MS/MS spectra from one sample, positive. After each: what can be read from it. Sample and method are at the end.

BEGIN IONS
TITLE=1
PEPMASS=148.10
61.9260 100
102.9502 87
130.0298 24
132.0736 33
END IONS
Likely inorganic or metal-containing ion. A better scan would help confirm this. Confidence 0.78. Observed at 14.5 min.

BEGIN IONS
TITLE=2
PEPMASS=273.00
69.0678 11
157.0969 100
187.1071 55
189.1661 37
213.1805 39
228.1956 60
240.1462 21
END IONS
Likely inorganic or metal-containing ion. A better scan would help confirm this. Confidence 0.78. Observed at 14.5 min.

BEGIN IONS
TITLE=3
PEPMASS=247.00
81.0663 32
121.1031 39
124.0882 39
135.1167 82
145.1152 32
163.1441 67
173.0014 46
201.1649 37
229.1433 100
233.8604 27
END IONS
Likely inorganic or metal-containing ion. A better scan would help confirm this. Confidence 0.78. Observed at 14.5 min.

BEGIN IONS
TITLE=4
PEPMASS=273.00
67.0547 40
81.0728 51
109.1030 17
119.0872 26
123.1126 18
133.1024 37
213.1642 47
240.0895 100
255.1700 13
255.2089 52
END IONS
Likely inorganic or metal-containing ion. A better scan would help confirm this. Confidence 0.78. Observed at 14.4 min.

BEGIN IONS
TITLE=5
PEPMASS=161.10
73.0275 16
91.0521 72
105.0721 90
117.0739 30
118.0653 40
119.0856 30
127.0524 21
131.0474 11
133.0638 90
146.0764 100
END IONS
No confident formula. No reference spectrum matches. Observed at 14.5 min.

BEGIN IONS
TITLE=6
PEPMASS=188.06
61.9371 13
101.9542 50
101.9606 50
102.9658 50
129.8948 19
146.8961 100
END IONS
Likely inorganic or metal-containing ion. Confidence 0.80. Observed at 14.4 min.

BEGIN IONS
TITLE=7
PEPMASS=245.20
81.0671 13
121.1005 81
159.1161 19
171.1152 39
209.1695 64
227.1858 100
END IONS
Likely inorganic or metal-containing ion. A better scan would help confirm this. Confidence 0.78. Observed at 14.4 min.

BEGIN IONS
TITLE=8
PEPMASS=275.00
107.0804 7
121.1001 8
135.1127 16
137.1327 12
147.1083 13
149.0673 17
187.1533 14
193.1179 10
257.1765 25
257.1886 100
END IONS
Likely inorganic or metal-containing ion. A better scan would help confirm this. Confidence 0.78. Observed at 14.5 min.

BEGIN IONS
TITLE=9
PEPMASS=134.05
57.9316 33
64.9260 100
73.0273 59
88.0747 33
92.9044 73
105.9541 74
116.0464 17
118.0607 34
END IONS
Likely inorganic or metal-containing ion. Confidence 0.80. Observed at 14.5 min.

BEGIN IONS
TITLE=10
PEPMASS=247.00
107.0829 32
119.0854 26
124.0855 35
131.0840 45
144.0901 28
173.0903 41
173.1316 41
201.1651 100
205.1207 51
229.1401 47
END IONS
Likely inorganic or metal-containing ion. A better scan would help confirm this. Confidence 0.78. Observed at 14.5 min.

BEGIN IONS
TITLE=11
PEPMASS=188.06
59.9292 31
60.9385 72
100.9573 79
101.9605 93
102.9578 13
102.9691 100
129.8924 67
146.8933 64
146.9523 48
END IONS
Likely inorganic or metal-containing ion. Confidence 0.80. Observed at 14.5 min.

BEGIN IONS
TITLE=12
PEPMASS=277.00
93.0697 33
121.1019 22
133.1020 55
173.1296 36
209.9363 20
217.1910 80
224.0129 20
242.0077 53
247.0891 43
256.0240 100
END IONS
By mass alone: 93.0697 C7H9+. No confident formula. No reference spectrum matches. Observed at 14.5 min.

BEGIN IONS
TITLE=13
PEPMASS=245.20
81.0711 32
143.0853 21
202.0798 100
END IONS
Likely inorganic or metal-containing ion. A better scan would help confirm this. Confidence 0.78. Observed at 14.5 min.

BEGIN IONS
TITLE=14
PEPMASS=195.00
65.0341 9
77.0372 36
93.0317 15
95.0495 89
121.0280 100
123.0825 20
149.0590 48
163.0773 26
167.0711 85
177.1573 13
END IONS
By mass alone: 121.0280 C7H5O2+. No confident formula. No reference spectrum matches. Observed at 14.5 min.

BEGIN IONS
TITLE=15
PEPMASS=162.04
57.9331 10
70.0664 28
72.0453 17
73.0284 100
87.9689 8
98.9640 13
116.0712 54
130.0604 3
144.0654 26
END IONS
By mass alone: 73.0284 C3H5O2+. No confident formula. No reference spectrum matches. Observed at 14.5 min.

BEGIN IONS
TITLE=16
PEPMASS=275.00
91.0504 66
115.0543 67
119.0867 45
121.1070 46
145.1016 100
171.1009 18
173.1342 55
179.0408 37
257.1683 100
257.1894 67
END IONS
Likely inorganic or metal-containing ion. A better scan would help confirm this. Confidence 0.78. Observed at 14.5 min.

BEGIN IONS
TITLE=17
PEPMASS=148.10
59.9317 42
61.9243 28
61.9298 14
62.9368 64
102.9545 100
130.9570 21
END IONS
Likely inorganic or metal-containing ion. Confidence 0.80. Observed at 14.5 min.

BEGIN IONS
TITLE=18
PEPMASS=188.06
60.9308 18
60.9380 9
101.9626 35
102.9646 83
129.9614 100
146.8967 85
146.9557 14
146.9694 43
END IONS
Likely inorganic or metal-containing ion. Confidence 0.80. Observed at 14.5 min.

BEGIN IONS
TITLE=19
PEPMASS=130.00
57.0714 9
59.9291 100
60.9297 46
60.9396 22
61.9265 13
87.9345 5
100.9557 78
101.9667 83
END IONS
Likely inorganic or metal-containing ion. Confidence 0.80. Observed at 14.5 min.

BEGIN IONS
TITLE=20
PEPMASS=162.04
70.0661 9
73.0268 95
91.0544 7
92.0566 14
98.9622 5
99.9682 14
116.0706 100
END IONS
No confident formula. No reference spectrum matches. Observed at 14.5 min.

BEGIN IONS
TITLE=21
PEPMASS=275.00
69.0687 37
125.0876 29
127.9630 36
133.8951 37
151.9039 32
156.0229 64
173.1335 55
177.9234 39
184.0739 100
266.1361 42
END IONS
Likely inorganic or metal-containing ion. A better scan would help confirm this. Confidence 0.78. Observed at 14.4 min.

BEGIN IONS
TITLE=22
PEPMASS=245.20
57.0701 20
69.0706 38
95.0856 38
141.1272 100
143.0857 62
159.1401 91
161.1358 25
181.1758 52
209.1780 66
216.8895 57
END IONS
Likely inorganic or metal-containing ion. A better scan would help confirm this. Confidence 0.78. Observed at 14.5 min.

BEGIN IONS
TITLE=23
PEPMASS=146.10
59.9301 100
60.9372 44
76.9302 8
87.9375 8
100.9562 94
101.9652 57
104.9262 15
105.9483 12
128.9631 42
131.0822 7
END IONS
Likely inorganic or metal-containing ion. Confidence 0.80. Observed at 14.5 min.

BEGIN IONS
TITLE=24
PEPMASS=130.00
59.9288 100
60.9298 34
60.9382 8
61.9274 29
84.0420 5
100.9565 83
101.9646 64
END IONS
Likely inorganic or metal-containing ion. Confidence 0.80. Observed at 14.5 min.

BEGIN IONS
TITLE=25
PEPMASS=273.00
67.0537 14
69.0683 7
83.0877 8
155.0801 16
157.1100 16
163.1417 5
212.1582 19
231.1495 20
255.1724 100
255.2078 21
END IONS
Likely inorganic or metal-containing ion. A better scan would help confirm this. Confidence 0.78. Observed at 14.5 min.

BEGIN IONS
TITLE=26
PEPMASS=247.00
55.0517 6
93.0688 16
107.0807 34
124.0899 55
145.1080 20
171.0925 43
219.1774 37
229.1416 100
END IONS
Likely inorganic or metal-containing ion. A better scan would help confirm this. Confidence 0.78. Observed at 14.4 min.

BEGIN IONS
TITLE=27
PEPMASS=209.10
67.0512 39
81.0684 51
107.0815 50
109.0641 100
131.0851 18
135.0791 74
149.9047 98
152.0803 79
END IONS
By mass alone: 131.0851 C10H11+, 107.0815 C3H11N2O2+. No confident formula. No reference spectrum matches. Observed at 14.4 min.

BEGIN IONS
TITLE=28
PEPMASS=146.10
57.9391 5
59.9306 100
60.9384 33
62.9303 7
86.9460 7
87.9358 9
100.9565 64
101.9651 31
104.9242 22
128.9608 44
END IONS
Likely inorganic or metal-containing ion. Confidence 0.80. Observed at 14.4 min.

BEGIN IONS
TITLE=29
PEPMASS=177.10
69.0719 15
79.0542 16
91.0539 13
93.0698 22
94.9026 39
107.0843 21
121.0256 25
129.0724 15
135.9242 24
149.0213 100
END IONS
By mass alone: 93.0698 C7H9+, 91.0539 C7H7+, 79.0542 C6H7+. No confident formula. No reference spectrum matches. Observed at 14.4 min.

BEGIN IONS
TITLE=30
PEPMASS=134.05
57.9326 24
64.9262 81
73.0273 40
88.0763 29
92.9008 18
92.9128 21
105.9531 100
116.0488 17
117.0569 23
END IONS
Likely inorganic or metal-containing ion. A better scan would help confirm this. Confidence 0.78. Observed at 14.4 min.

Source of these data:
Organism: Mus musculus
Acquired on: ABI Sciex 5600 TripleTOF
Preparation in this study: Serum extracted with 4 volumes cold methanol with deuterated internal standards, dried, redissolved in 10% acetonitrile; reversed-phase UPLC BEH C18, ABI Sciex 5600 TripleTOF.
Sample metadata: material: serum; genotype: Ahr heterozygous (Ahr+/-); treatment: none (chow diet); chromatography: Reversed phase; ACQUITY UPLC BEH C18 (100 x 2.1mm,1.7um)
Study: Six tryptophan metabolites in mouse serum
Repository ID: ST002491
